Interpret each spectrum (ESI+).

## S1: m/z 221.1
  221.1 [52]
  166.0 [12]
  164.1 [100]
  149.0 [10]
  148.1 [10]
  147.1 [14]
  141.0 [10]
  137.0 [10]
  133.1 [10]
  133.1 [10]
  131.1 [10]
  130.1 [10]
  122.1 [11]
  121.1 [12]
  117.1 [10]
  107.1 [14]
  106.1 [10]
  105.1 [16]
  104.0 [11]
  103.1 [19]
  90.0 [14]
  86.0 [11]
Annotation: Tentatively Xylazine, Cc1cccc(C)c1NC1=NCCCS1 (C12H16N2S, [M+H]+). Class: Benzene and substituted derivatives. Retention 3.1 min.
Candidates for C12H16N2S [M+H]+, with the chance of each: Xylazine, Cc1cccc(C)c1NC1=NCCCS1, p=56% | other, p=44%

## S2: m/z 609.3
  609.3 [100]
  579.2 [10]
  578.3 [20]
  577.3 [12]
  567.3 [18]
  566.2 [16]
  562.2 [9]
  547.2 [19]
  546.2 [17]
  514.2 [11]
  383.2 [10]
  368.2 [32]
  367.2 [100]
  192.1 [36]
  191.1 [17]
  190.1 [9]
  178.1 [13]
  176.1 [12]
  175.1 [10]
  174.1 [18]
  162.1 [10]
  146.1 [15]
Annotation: Best ion formula, uncertain: C37H41N2O6+. Retention 3.4 min.

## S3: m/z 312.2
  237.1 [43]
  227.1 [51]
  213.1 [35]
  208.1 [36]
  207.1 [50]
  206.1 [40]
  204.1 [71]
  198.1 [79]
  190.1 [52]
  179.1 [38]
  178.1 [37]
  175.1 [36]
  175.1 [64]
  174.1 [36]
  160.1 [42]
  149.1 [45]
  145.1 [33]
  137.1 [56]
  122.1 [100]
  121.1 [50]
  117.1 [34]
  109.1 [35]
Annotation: Best ion formula, uncertain: C19H22NO3+. Retention 3.5 min.

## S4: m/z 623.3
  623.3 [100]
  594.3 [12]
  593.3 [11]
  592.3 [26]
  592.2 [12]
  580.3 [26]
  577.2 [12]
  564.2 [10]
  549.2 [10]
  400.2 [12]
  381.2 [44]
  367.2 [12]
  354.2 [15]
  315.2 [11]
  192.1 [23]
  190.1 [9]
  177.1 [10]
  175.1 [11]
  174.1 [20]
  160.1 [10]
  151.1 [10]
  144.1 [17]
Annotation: Likely Tetrandrine, COc1ccc2cc1Oc1ccc(cc1)CC1c3cc(c(OC)cc3CCN1C)Oc1c(OC)c(OC)cc3c1C(C2)N(C)CC3 or a close isomer (C38H42N2O6, [M+H]+). Retention 3.5 min.
Candidates for C38H42N2O6 [M+H]+, with the chance of each: Tetrandrine, COc1ccc2cc1Oc1ccc(cc1)CC1c3cc(c(OC)cc3CCN1C)Oc1c(OC)c(OC)cc3c1C(C2)N(C)CC3, p=36% | other, p=64%

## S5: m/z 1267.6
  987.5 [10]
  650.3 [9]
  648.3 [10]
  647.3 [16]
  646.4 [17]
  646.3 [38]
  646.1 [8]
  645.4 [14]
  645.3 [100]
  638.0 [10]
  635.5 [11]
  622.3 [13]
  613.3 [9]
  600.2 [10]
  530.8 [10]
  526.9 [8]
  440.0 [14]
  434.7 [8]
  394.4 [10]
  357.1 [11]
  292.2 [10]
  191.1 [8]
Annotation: Best ion formula, uncertain: C76H84N4NaO12+. Another ion of the same compound would help confirm this. Retention 3.5 min.

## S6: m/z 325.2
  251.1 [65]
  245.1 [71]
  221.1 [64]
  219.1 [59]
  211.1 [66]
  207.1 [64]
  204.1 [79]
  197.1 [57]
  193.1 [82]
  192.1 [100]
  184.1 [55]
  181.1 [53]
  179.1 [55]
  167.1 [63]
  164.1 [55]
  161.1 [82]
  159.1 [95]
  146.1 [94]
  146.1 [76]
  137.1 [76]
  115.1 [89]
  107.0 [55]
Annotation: Best ion formula, uncertain: C20H22FN2O+. This scan alone may not settle the call. Retention 3.5 min.

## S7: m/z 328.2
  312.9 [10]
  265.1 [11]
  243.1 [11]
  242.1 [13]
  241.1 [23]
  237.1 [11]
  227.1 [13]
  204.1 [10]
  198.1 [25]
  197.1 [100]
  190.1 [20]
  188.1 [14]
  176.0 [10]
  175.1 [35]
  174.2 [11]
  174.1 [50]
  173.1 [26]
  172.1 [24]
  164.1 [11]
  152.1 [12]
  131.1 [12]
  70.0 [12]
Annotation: Best ion formula, uncertain: C19H22NO4+. Retention 3.6 min.

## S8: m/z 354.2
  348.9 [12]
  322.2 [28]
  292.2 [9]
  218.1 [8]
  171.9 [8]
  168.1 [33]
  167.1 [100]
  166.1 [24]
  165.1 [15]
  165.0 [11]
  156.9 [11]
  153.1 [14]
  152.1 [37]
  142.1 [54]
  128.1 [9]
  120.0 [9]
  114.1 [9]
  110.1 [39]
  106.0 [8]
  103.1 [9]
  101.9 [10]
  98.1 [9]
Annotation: Best ion formula, uncertain: C22H28NO3+. Retention 3.7 min.

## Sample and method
Acquired on: maXis
Run details: dose: 10 µM; extract: methanol; run type: standard
Dataset: NIH Pharmacologically Active Library
